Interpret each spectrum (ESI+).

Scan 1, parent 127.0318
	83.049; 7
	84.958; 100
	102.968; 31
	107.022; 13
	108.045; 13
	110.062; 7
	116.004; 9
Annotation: Reads as inorganic or metal-containing ion. A better scan would help confirm this. (p = 0.62). tR 1.4 min.

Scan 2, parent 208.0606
	97.995; 4
	99.071; 4
	118.066; 2
	119.050; 3
	120.975; 2
	124.081; 3
	127.037; 3
	134.944; 6
	138.965; 3
	139.072; 3
	140.070; 4
	143.996; 4
	144.044; 6 "C9H6NO+ loss of CH2O2 + H2O"
	146.061; 4 "C9H8NO+ loss of CH2O3"
	148.063; 4
	161.035; 3
	162.055; 100 "C9H8NO2+ loss of CH2O2"
	163.061; 11
	163.988; 4
	164.061; 4
	175.117; 3
	176.041; 3
	184.125; 4
	186.047; 4
	188.056; 3
	190.026; 5
	190.050; 24 "C10H8NO3+ loss of H2O"
	191.058; 3
	193.097; 3
	198.014; 2
	204.056; 4
	208.060; 22 "precursor"
Annotation: Ion C10H10NO4+, likely [M+H]+ of C10H9NO4; structure open. A better scan would help confirm this. (p = 0.92). tR 1.4 min.

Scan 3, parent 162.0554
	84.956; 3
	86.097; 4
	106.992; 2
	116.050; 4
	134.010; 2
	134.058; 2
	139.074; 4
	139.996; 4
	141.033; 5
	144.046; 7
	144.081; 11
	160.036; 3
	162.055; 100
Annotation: Ion formula C9H8NO2+; adduct and structure open. A better scan would help confirm this. tR 1.5 min.

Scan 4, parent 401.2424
	115.965; 6
	133.976; 6
	141.010; 7
	143.012; 5
	144.990; 9
	145.022; 10
	161.003; 10
	173.136; 10
	174.026; 6
	178.996; 7
	179.022; 8
	187.109; 100 "C8H15N2O3+"
	187.147; 25 "C14H19+"
	189.125; 8 "C8H17N2O3+"
	192.050; 6 "C6H10NO6+"
	201.120; 8
	202.024; 6
	208.006; 6
	247.931; 8
	252.100; 7
	285.070; 6
	290.934; 5
	301.052; 6
	311.058; 10
	315.945; 9
	341.183; 7 "C15H25N4O5+ loss of C3H8O"
	345.865; 7
	347.834; 6
	371.006; 6
	377.981; 7
	382.008; 9
	389.081; 9
	399.303; 7
	401.237; 7 "precursor"
Annotation: Ion C18H33N4O6+, likely [M+H]+ of C18H32N4O6; structure open. A better scan would help confirm this. (p = 0.72). tR 1.5 min.

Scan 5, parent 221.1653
	86.095; 43 "C5H12N+ loss of C8H9NO"
	87.101; 3
	88.018; 4
	91.052; 7
	103.122; 8 "C5H15N2+ loss of C8H6O"
	142.017; 4
	145.064; 4
	172.951; 2
	180.940; 5
	197.007; 3
	198.967; 6
	202.160; 3
	204.141; 23
	205.137; 3
	208.142; 4
	217.954; 4
	221.166; 100 "precursor"
Annotation: Ion C13H21N2O+, likely [M+H]+ of C13H20N2O; structure open. A better scan would help confirm this. (p = 0.92). tR 1.7 min.
Candidates for C13H20N2O [M+H]+, with the chance of each: N-(5-aminopentyl)-2-phenylacetamide, NCCCCCNC(=O)Cc1ccccc1 (in silico) (11%); N-(5-aminopentyl)-4-methylbenzamide, Cc1ccc(C(=O)NCCCCCN)cc1 (8%); N-(5-aminopentyl)-2-methylbenzamide, Cc1ccccc1C(=O)NCCCCCN (3%); something else (78%)

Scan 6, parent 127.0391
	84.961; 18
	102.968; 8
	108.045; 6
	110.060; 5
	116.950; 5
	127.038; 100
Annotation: Best ion formula, uncertain: C6H7O3+. A better scan would help confirm this. tR 1.8 min.

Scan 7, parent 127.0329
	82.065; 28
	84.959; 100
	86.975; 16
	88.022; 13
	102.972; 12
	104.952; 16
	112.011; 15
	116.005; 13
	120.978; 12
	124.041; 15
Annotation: Reads as inorganic or metal-containing ion. A better scan would help confirm this. (p = 0.68). tR 1.8 min.

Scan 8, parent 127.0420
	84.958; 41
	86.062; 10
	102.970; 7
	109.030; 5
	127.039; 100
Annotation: Reads as inorganic or metal-containing ion. A better scan would help confirm this. (p = 0.72). tR 1.9 min.

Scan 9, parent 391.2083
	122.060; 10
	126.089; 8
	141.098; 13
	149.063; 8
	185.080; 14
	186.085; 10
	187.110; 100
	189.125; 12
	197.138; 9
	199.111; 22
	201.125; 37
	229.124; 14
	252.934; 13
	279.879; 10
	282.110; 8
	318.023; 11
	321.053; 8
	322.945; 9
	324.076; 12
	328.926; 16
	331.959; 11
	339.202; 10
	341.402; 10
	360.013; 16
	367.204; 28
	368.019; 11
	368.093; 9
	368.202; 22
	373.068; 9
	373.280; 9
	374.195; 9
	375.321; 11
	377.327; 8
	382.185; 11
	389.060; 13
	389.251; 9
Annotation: Formula candidates: C17H31N2O8+ (score 0.09, explains 44%). tR 2.0 min.

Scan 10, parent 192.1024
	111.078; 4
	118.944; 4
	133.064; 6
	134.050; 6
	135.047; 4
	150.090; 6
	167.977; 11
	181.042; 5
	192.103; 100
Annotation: Ion formula C11H14NO2+; adduct and structure open. A better scan would help confirm this. tR 2.0 min.

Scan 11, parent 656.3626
	127.037; 8
	130.046; 7
	143.114; 6
	171.116; 7 "C13H15+"
	181.096; 7
	182.106; 6
	195.077; 9 "C9H11N2O3+"
	195.115; 8 "C10H15N2O2+"
	204.084; 9
	220.090; 9
	286.025; 8
	288.155; 13
	297.192; 8
	298.139; 12
	303.076; 11
	334.938; 11
	336.014; 7
	360.752; 7
	366.146; 9
	375.959; 8
	385.212; 25
	386.218; 13
	387.219; 11
	448.308; 9
	457.116; 9
	478.432; 10
	486.248; 12
	498.263; 8
	498.376; 8
	511.122; 7
	513.974; 8
	530.639; 7
	564.783; 7
	596.837; 8
	653.305; 7
	656.366; 100 "precursor"
Annotation: Ion C29H50N7O10+, likely [M+H]+ of C29H49N7O10; structure open. A better scan would help confirm this. (p = 0.89). tR 2.1 min.
Candidates for C29H49N7O10 [M+H]+, with the chance of each: CC(N)C(=O)NC(C(=O)NC(C(=O)N1CCCC1C(=O)N1CCCC1C(=O)NC(C(=O)NC(C)C(=O)O)C(C)O)C(C)O)C(C)C (in silico) (12%); something else (88%)

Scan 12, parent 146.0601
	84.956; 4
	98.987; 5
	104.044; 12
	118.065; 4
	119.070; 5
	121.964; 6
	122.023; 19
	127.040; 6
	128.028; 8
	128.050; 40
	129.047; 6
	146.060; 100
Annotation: Best ion formula, uncertain: C9H8NO+. May be an in-source fragment. tR 2.2 min.

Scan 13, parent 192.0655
	107.049; 3
	128.046; 2
	131.088; 3
	135.043; 5 "C8H7O2+ loss of C2H3NO"
	146.061; 100 "C9H8NO+ loss of CH2O2"
	167.972; 2
	174.055; 36 "C10H8NO2+ loss of H2O"
	175.059; 3
	192.066; 14 "precursor"
Annotation: Likely (2-oxo-2,3-dihydro-1H-indol-3-yl)acetic acid, O=C(O)CC1C(O)=Nc2ccccc21 (C10H9NO3, [M+H]+). (p = 0.77). tR 2.2 min.
Candidates for C10H9NO3 [M+H]+, with the chance of each: (2-oxo-2,3-dihydro-1H-indol-3-yl)acetic acid, O=C(O)CC1C(O)=Nc2ccccc21 (77%); 4-hydroxy-1,2-dihydroquinoline-2-carboxylic acid, O=C(O)C1C=C(O)c2ccccc2N1 (3%); something else (20%)

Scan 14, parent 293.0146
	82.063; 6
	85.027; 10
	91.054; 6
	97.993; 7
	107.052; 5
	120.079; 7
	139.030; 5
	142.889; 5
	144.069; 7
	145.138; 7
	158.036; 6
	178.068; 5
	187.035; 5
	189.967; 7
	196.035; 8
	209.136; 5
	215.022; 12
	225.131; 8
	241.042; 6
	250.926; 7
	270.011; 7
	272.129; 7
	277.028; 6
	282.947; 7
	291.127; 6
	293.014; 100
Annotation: Best ion formula, uncertain: C9H10N4NaO2S2+. A better scan would help confirm this. tR 2.2 min.

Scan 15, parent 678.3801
	77.949; 8
	140.068; 8
	140.929; 6
	141.103; 12 "C7H13N2O+"
	169.098; 13 "C8H13N2O2+"
	196.113; 7 "C14H14N+"
	217.039; 7
	217.119; 49
	218.121; 8
	247.942; 7
	266.146; 17 "C8H20N5O5+"
	266.182; 8 "C9H24N5O4+"
	271.033; 6
	280.017; 7
	294.180; 10
	303.168; 9
	314.173; 89
	315.180; 17
	332.973; 6
	337.221; 21
	344.995; 10
	365.224; 17
	384.148; 7
	401.447; 10
	409.187; 7
	446.481; 9
	524.234; 8 "C23H34N5O9+ loss of C9H18N2"
	524.606; 7
	527.081; 7
	532.604; 8
	547.028; 9
	548.550; 8
	578.079; 8
	580.424; 8
	613.000; 8
	678.383; 100 "precursor"
Annotation: Ion C32H52N7O9+, likely [M+H]+ of C32H51N7O9; structure open. A better scan would help confirm this. (p = 0.90). tR 2.2 min.
Candidates for C32H51N7O9 [M+H]+, with the chance of each: CC(N)C(=O)N1CCCC1C(=O)N1CCCC1C(=O)NC(C(=O)N1CCCC1C(=O)N1CCCC1C(=O)NC(C(=O)O)C(C)O)C(C)C (in silico) (16%); something else (84%)

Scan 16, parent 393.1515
	105.033; 4 "C7H5O+"
	116.071; 5 "C5H10NO2+"
	129.103; 5 "C6H13N2O+"
	133.108; 4 "C4H13N4O+"
	161.034; 4 "C8H5N2O2+"
	185.088; 5
	196.015; 5
	204.090; 19
	216.088; 46
	217.096; 15
	226.085; 5
	230.105; 6
	238.908; 4
	240.088; 24
	240.128; 4
	246.094; 5
	258.101; 7
	272.114; 6
	279.131; 4
	300.108; 31 "C14H14N5O3+ loss of C2H7NO3"
	301.114; 11
	303.194; 4
	306.132; 4
	308.045; 4
	309.187; 4
	312.007; 4
	316.182; 5
	320.072; 4
	336.136; 4
	353.202; 4
	359.244; 4
	361.132; 6
	362.170; 4
	375.141; 13 "C16H19N6O5+ loss of H2O"
	391.003; 4
	393.152; 100 "precursor"
Annotation: Best ion formula, uncertain: C16H21N6O6+. (p = 0.56). tR 2.3 min.
Candidates for C16H20N6O6 [M+H]+, with the chance of each: COC(=O)NC(C(=O)OC)C(O)Cc1c(C)nc2n(C)c3nc[nH]c3c(=O)n12 (39%); something else (61%)

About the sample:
Organism or sample type: Homo sapiens
Acquired on: impact
Sample metadata: time: day 12; material: feces; method: C18 reverse phase, ESI positive, Maxis Impact HD; clinical group: healthy; extract: ethanol-water (9:1)
Data set: Malawi Legume Study
